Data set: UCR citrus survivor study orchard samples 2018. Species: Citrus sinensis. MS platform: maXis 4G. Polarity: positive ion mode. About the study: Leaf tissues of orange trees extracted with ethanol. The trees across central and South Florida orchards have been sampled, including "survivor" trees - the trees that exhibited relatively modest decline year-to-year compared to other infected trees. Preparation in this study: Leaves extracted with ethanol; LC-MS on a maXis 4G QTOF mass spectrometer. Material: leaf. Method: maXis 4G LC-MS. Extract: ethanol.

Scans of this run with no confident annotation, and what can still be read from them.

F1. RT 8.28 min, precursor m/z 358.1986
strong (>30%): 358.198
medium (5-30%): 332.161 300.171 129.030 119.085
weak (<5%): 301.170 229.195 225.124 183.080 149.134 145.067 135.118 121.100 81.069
Tentative composition C19H29NNaO4+.
Fragment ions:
  300.171 = C19H24O3+•
  229.195 = C17H25+ loss of C2H4NNaO4
  225.124 = C14H18NaO+ loss of C5H11NO3
  183.080 = C13H11O+ loss of C6H18NNaO3
  135.118 = C10H15+
  129.030 = C7H6NaO+
  121.100 = C9H13+
  119.085 = C9H11+
  81.069 = C6H9+

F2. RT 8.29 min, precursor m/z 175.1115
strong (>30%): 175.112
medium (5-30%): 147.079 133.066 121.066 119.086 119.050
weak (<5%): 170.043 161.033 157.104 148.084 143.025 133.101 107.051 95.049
C12H15O+; most likely C12H14O as [M+H]+. No structure assigned.

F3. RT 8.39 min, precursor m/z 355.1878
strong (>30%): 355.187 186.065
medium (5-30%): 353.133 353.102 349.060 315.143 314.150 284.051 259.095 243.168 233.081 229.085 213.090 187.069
Tentative composition C20H28NaO4+.

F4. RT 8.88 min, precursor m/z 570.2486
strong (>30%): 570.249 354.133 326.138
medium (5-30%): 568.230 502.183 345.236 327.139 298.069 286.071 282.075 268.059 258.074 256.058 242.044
Candidate ion formulas, none certain: C26H40N3O9S+, score 0.14. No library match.

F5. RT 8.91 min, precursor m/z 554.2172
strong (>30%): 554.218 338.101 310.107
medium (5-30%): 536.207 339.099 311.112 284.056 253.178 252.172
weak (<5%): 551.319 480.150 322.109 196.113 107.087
Losses from the precursor: H2O to 536.207. No formula scored well. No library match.

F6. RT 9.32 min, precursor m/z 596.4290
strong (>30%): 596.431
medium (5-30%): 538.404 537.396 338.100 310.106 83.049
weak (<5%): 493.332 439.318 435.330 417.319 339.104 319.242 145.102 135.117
By mass alone: 145.102 C11H13+, 135.117 C10H15+, 83.049 C5H7O+. No formula scored well. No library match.

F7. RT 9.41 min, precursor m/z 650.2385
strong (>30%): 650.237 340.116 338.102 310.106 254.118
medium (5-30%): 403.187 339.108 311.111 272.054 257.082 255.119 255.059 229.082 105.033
Ion formula C38H36NO9+; adduct and structure open. A better scan would help confirm this.
Fragment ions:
  650.237 = C38H36NO9+ (precursor)
  340.116 = C19H18NO5+
  338.102 = C19H16NO5+
  310.106 = C18H16NO4+
  254.118 = C16H16NO2+
  105.033 = C7H5O+

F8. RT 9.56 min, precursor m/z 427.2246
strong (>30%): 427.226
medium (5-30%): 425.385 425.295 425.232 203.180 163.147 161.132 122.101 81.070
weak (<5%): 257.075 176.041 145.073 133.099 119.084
By mass alone: 161.132 C12H17+, 81.070 C6H9+. No formula scored well. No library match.

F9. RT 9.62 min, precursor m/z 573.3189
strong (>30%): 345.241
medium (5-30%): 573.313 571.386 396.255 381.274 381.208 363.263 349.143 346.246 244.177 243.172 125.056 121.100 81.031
By mass alone: 121.100 C9H13+. No formula scored well. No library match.

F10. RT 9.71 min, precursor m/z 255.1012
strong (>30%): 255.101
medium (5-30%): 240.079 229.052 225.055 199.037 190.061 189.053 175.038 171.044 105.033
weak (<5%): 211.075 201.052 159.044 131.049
Ion formula C16H15O3+; adduct and structure open.

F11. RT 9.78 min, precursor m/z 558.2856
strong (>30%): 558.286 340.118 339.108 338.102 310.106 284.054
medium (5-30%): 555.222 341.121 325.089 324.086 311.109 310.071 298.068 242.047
Tentative composition C34H40NO6+.
Fragment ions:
  558.286 = C34H40NO6+ (precursor)
  340.118 = C19H18NO5+
  339.108 = C19H17NO5+•
  338.102 = C19H16NO5+
  324.086 = C18H14NO5+
  310.106 = C18H16NO4+
  310.071 = C17H12NO5+
  284.054 = C15H10NO5+

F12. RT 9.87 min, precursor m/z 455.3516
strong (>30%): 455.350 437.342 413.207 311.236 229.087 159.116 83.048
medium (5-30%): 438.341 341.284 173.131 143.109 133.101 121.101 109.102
C30H47O3+; most likely C30H46O3 as [M+H]+. No structure assigned.
Fragment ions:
  455.350 = C30H47O3+ (precursor)
  437.342 = C30H45O2+ loss of H2O
  341.284 = C24H37O+ loss of C6H10O2
  311.236 = C22H31O+ loss of C8H16O2
  173.131 = C13H17+
  159.116 = C12H15+
  133.101 = C10H13+
  121.101 = C9H13+
  109.102 = C8H13+
  83.048 = C5H7O+

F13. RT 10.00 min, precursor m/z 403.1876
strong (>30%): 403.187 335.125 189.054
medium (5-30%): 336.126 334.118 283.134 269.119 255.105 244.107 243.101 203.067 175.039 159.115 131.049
Tentative composition C24H28NaO4+.
Fragment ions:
  403.187 = C24H28NaO4+ (precursor)
  335.125 = C19H20NaO4+ loss of C5H8
  334.118 = C19H19NaO4+•
  244.107 = C13H17NaO3+•
  243.101 = C15H15O3+ loss of C9H13NaO
  203.067 = C10H12NaO3+
  189.054 = C11H9O3+
  175.039 = C10H7O3+
  131.049 = C9H7O+

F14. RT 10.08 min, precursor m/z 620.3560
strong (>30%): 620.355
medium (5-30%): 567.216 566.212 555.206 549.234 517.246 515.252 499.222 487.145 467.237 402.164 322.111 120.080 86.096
By mass alone: 120.080 C8H10N+, 86.096 C5H12N+. No formula scored well. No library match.

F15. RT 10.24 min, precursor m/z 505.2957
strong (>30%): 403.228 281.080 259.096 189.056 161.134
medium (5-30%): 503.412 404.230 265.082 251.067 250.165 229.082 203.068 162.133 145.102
By mass alone: 145.102 C11H13+. No formula scored well. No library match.

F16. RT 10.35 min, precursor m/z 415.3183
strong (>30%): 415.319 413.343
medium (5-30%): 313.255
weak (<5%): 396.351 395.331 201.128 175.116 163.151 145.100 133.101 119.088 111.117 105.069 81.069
By mass alone: 145.100 C11H13+, 133.101 C10H13+, 111.117 C8H15+, 105.069 C8H9+. No formula scored well. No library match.

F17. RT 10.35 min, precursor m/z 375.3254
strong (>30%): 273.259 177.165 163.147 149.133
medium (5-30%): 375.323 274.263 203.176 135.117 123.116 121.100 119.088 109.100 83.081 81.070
By mass alone: 135.117 C10H15+, 123.116 C9H15+, 109.100 C8H13+, 81.070 C6H9+. No formula scored well. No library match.

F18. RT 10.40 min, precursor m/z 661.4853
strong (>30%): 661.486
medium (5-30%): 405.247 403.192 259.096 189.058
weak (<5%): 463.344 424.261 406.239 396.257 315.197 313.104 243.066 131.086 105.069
By mass alone: 105.069 C8H9+. No formula scored well. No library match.

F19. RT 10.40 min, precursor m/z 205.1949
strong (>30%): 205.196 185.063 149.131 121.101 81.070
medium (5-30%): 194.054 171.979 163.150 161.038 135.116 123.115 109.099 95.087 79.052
Ion formula C15H25+; adduct and structure open.

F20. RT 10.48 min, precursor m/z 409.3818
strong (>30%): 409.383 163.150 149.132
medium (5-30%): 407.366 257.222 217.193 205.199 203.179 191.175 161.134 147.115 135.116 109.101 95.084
Tentative composition C30H49+.

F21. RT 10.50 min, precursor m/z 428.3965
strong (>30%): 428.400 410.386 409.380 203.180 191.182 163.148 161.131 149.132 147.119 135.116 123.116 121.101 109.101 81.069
Ion formula C30H51O+; adduct and structure open. The selected precursor is its M+1 isotope peak.

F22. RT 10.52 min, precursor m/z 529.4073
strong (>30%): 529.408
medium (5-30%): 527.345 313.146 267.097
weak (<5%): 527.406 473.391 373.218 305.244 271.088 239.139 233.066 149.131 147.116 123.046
By mass alone: 147.116 C11H15+. No formula scored well. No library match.

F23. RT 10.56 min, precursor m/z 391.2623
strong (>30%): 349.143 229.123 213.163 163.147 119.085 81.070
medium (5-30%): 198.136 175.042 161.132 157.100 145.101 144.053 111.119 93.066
By mass alone: 163.147 C12H19+, 161.132 C12H17+, 157.100 C12H13+, 145.101 C11H13+, 119.085 C9H11+, 81.070 C6H9+. No formula scored well. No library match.

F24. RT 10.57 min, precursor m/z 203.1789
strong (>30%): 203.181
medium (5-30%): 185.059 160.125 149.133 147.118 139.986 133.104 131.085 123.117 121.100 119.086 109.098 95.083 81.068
Ion formula C15H23+; adduct and structure open.

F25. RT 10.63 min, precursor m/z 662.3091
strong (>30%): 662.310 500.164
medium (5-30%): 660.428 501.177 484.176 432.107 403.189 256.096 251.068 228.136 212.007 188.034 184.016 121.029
No formula scored well. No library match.

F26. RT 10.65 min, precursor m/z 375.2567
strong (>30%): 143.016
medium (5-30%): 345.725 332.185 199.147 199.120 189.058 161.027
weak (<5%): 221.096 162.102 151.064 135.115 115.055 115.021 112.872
Tentative composition C20H39O4S+.
Fragment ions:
  189.058 = C8H13O3S+ loss of C12H26O
  143.016 = C6H7O2S+
  115.021 = C5H7OS+

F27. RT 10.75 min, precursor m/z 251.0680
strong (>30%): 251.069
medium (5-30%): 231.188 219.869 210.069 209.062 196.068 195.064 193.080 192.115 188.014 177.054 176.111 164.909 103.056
Ion formula C14H12NaO3+; adduct and structure open. This ion alone may not settle the call.

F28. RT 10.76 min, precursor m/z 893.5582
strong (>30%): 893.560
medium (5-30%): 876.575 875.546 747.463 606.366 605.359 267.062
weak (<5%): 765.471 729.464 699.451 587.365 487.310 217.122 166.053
Losses from the precursor: H2O to 875.546. No formula scored well. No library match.

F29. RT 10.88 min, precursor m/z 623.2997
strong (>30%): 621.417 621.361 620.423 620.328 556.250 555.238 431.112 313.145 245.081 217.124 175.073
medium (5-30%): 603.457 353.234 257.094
Ion formula C39H43O7+; adduct and structure open. A better scan would help confirm this.
